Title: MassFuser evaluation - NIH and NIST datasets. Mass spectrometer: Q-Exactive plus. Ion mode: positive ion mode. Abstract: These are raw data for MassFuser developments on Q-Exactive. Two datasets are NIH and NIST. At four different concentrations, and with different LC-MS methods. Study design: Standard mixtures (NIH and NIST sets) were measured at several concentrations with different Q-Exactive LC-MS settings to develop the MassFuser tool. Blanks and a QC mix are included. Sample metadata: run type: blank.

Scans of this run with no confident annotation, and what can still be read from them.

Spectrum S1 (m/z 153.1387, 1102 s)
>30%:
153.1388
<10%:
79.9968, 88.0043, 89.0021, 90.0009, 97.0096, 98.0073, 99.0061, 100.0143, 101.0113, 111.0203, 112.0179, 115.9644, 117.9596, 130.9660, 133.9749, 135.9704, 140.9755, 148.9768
Tentative composition C9H17N2+. Another ion of the same compound would help confirm this.

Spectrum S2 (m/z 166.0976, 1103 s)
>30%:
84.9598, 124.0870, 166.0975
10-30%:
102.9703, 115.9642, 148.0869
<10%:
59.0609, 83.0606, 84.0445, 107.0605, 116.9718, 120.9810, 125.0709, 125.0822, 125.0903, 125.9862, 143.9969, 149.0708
Tentative composition C8H12N3O+. Much of the strong signal is not assigned to this ion.

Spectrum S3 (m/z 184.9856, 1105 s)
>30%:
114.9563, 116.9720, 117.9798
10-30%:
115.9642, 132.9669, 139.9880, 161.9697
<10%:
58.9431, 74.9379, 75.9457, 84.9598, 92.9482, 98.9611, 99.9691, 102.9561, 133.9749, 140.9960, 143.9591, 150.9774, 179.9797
Reads as inorganic or metal-containing ion.

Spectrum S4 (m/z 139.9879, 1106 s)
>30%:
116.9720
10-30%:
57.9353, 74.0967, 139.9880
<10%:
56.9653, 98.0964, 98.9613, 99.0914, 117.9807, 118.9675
Likely nickel adduct ion: NiC4H6N2+.

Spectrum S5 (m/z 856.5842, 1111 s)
>30%:
86.0965 [C5H12N+], 146.9819 [C2H5NaO4P+]
10-30%:
673.5169
<10%:
51.0510, 54.0530, 57.0706 [C4H9+], 60.0331, 67.0546, 71.0861, 79.0546, 81.0702 [C6H9+], 83.0816, 91.0546 [C7H7+], 93.0699, 105.1005, 117.0703, 119.0858, 185.9804, 594.2019, 748.8196, 842.5607
Probably PC 40:6, C48H84NO8P, as [M+Na]+.

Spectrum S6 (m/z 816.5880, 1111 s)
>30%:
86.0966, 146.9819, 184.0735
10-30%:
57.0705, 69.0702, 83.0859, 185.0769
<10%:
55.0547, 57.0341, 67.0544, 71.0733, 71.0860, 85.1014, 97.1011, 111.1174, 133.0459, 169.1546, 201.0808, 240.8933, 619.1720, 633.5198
Not annotated.

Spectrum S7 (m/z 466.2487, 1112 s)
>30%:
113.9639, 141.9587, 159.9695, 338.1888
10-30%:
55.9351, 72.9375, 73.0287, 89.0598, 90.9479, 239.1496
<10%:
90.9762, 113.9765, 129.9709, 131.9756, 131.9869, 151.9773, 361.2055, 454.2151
No confident match or formula.

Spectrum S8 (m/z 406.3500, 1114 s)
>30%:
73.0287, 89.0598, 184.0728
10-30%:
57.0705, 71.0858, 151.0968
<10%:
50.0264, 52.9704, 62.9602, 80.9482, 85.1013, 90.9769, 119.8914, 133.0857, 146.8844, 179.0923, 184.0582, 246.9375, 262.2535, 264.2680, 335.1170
No confident match or formula.
